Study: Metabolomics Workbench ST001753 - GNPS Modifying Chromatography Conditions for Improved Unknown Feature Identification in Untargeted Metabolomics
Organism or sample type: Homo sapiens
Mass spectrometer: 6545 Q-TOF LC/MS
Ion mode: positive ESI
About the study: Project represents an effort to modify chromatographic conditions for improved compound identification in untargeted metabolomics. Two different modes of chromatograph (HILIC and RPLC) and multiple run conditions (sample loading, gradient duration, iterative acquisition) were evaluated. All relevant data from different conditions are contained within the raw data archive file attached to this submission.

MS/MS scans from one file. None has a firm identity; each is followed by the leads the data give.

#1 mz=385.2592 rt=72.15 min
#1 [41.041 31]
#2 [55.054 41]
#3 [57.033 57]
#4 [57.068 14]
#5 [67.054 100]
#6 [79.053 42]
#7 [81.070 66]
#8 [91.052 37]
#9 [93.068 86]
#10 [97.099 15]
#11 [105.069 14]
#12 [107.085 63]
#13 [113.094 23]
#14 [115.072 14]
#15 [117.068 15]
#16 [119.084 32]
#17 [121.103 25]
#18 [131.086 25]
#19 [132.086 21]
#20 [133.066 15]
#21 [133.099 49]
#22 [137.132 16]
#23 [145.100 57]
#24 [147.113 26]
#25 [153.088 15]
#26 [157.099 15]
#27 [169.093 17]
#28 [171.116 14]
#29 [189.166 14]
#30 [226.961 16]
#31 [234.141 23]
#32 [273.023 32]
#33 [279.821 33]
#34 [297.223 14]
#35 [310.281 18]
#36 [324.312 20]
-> Fragments with one fitting formula: 171.116 C13H15+, 137.132 C10H17+, 107.085 C8H11+, 105.069 C8H9+, 81.070 C6H9+, 67.054 C5H7+, 57.033 C3H5O+, 55.054 C4H7+.

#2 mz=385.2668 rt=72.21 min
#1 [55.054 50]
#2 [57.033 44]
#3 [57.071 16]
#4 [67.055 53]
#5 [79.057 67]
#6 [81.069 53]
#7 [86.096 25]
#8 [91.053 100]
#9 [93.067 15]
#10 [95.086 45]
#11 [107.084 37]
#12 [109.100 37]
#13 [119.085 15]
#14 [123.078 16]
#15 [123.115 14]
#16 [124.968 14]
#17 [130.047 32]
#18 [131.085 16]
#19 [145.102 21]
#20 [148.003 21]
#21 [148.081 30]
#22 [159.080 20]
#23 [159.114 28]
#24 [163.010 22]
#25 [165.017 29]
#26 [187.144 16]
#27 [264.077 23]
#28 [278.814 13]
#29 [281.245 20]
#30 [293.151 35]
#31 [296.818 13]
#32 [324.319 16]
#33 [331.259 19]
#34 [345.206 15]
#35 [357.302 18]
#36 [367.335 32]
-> Fragments with one fitting formula: 131.085 C10H11+, 119.085 C9H11+, 95.086 C7H11+, 86.096 C5H12N+, 81.069 C6H9+, 67.055 C5H7+, 57.033 C3H5O+, 55.054 C4H7+.

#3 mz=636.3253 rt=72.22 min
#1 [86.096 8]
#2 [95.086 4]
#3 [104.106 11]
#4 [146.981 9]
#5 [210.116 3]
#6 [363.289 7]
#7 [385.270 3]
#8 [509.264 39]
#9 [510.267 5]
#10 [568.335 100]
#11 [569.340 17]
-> Fragments with one fitting formula: 104.106 C5H14NO+, 86.096 C5H12N+.

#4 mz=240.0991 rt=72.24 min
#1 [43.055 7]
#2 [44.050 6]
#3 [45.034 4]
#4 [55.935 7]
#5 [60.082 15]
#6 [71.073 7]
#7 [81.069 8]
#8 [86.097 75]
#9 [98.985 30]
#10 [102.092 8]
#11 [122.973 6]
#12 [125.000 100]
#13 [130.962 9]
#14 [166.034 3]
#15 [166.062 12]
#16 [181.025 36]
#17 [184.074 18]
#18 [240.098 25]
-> The ion is C8H19NO5P+. Class: Organic phosphoric acids and derivatives.
Ranked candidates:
30% Glycero-3-phosphocholine, C[N+](C)(C)CCOP(=O)([O-])OCC(O)CO as [M+H-H2O]+
21% C[N+](C)(C)CCOP(=O)(O)OCCC=O as [M]+
6% C[N+](C)(C)CCOP(=O)([O-])OCC1CO1 as [M+H]+
6% 2-oxopropyl 2-(trimethylazaniumyl)ethyl phosphate, CC(=O)COP(=O)([O-])OCC[N+](C)(C)C as [M]+
37% none of these
Annotated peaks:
240.098 = precursor
184.074 = C5H15NO4P+
181.025 = C5H10O5P+
166.062 = C5H13NO3P+
125.000 = C2H6O4P+
98.985 = H4O4P+
86.097 = C5H12N+
81.069 = C6H9+
44.050 = C2H6N+

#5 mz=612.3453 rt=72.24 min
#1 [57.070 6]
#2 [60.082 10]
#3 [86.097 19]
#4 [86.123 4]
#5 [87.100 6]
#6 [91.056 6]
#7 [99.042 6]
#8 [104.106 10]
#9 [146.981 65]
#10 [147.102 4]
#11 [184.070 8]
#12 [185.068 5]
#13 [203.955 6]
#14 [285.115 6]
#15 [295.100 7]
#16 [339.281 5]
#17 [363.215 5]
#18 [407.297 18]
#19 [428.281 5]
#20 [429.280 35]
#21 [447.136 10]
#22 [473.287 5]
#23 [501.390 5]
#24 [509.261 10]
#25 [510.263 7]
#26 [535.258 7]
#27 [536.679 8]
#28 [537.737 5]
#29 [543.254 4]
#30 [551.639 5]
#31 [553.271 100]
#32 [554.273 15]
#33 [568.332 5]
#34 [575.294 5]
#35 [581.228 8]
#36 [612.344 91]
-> Mass differences fit C3H9N to 553.271. Fragments with one fitting formula: 86.097 C5H12N+, 57.070 C4H9+.

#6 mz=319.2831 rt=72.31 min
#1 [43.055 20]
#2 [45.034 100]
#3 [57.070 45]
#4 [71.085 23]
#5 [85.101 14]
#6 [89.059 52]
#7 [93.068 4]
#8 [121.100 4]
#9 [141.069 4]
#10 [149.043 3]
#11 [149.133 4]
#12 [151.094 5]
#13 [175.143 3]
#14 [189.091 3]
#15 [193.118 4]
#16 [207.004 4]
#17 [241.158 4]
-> [M+H]+ of C18H38O4; probably Triethylene Glycol Monododecyl Ether, CCCCCCCCCCCCOCCOCCOCCO or a near isomer.
Ranked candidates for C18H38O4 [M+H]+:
77% Triethylene Glycol Monododecyl Ether, CCCCCCCCCCCCOCCOCCOCCO
4% 2-[2-[2-(3-methylundecoxy)ethoxy]ethoxy]ethanol, CCCCCCCCC(C)CCOCCOCCOCCO
4% 2-[2-[2-(5-methylundecoxy)ethoxy]ethoxy]ethanol, CCCCCCC(C)CCCCOCCOCCOCCO
15% none of these
Annotated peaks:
121.100 = C9H13+
85.101 = C6H13+
71.085 = C5H11+
57.070 = C4H9+
45.034 = C2H5O+
43.055 = C3H7+

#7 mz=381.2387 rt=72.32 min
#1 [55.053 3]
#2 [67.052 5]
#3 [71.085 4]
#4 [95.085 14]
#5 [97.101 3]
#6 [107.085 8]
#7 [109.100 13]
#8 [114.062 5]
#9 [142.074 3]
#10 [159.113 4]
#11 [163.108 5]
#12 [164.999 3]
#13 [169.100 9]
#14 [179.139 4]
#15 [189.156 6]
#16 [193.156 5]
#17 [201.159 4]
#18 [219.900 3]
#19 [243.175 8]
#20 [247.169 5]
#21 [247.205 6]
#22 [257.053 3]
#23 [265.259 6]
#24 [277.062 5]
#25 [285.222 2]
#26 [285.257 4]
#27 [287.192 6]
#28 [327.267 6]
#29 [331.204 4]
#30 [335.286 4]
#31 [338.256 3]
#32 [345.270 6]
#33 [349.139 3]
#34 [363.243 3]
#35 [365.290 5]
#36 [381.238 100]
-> Fragments with one fitting formula: 159.113 C7H15N2O2+, 109.100 C8H13+, 107.085 C8H11+, 97.101 C7H13+, 95.085 C7H11+, 71.085 C5H11+.

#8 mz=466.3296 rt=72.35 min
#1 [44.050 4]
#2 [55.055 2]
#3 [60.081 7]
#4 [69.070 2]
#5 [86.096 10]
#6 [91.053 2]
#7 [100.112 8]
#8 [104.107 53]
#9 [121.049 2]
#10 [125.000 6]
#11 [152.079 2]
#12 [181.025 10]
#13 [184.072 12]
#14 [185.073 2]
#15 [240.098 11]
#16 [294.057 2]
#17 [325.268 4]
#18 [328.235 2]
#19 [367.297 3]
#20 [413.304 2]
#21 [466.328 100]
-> A weak lead: LPC O-15:1, C23H48NO6P, [M+H]+.
Annotated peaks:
466.328 = precursor
367.297 = C19H44O4P+
181.025 = C5H10O5P+
125.000 = C2H6O4P+
104.107 = C5H14NO+
100.112 = C6H14N+
86.096 = C5H12N+
60.081 = C3H10N+
55.055 = C4H7+
44.050 = C2H6N+

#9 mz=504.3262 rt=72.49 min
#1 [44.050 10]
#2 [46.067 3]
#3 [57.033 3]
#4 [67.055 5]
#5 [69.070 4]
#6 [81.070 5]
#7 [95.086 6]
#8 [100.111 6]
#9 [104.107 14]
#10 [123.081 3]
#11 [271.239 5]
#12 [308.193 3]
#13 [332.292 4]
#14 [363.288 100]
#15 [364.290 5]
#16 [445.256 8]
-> Fragments with one fitting formula: 104.107 C5H14NO+, 100.111 C6H14N+, 95.086 C7H11+, 81.070 C6H9+, 67.055 C5H7+, 44.050 C2H6N+. Ranked ion formulas (unconfirmed): C24H46N3O8+, score 0.18.

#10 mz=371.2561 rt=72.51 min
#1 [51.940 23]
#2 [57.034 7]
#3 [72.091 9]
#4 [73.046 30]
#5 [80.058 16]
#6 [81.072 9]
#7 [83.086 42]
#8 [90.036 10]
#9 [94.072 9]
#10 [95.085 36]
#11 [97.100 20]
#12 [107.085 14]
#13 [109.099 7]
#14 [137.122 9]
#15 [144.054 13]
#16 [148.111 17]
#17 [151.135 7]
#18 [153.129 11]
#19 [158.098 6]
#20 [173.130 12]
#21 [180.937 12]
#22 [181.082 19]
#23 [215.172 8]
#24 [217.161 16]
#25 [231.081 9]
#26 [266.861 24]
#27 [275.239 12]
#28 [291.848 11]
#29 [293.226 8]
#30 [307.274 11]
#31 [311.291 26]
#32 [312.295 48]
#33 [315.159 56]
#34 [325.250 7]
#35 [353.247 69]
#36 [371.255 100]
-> Mass differences fit H2O to 353.247. Fragments with one fitting formula: 107.085 C8H11+, 95.085 C7H11+, 83.086 C6H11+, 57.034 C3H5O+.

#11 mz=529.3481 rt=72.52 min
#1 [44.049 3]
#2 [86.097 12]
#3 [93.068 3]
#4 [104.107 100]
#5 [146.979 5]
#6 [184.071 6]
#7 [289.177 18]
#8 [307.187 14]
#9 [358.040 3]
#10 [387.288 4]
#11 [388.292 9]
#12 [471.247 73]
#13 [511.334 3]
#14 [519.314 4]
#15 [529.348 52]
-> Fragments with one fitting formula: 104.107 C5H14NO+, 86.097 C5H12N+.

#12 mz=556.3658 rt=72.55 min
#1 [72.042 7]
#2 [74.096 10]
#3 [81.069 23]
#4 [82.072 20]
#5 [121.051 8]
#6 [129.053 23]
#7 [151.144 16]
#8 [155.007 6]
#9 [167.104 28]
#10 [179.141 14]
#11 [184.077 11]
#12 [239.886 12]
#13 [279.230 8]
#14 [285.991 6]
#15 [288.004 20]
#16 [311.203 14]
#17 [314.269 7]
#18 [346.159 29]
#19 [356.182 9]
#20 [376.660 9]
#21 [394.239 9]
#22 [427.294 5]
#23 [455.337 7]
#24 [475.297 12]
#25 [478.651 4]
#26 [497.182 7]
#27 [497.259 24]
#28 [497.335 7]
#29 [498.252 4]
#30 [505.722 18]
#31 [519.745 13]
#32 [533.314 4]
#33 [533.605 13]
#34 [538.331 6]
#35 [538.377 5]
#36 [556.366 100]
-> Fragments with one fitting formula: 81.069 C6H9+, 74.096 C4H12N+.

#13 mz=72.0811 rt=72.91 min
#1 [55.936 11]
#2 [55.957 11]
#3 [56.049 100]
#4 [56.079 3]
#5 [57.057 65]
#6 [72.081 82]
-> Tentative composition C4H10N+.
Annotated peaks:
72.081 = precursor
56.049 = C3H6N+

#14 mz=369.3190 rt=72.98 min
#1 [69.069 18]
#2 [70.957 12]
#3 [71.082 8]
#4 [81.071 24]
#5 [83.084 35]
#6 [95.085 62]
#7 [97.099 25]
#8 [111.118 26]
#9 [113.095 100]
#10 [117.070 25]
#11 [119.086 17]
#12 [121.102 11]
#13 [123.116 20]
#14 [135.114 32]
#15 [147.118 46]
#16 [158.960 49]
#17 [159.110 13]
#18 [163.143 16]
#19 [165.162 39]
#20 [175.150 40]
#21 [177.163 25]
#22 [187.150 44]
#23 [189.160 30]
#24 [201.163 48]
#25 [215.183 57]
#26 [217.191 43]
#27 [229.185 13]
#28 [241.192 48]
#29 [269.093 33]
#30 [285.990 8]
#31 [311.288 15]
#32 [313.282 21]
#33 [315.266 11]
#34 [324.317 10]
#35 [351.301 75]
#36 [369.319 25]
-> Fragments with one fitting formula: 121.102 C9H13+, 119.086 C9H11+, 117.070 C9H9+, 95.085 C7H11+, 69.069 C5H9+.

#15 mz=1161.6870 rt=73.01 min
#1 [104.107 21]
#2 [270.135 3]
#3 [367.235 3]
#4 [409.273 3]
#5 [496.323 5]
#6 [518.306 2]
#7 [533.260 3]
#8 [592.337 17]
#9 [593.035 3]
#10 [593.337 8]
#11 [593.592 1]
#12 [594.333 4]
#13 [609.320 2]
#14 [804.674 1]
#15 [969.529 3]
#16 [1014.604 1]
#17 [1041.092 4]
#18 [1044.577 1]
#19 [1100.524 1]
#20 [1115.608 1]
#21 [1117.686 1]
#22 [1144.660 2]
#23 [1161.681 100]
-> Mass differences fit NH3 to 1144.660. Fragments with one fitting formula: 104.107 C5H14NO+.

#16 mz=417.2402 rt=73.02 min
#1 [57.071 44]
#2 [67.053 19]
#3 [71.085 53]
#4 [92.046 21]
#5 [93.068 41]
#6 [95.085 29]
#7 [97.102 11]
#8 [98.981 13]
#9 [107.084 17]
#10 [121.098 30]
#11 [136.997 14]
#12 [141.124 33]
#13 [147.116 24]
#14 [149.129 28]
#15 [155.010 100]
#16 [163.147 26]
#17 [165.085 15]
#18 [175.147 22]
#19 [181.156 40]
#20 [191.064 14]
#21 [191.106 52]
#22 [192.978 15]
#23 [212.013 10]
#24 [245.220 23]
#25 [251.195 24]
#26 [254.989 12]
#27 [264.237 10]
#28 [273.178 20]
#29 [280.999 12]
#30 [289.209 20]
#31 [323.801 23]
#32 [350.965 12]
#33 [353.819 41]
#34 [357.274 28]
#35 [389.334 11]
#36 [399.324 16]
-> Fragments with one fitting formula: 95.085 C7H11+, 71.085 C5H11+.
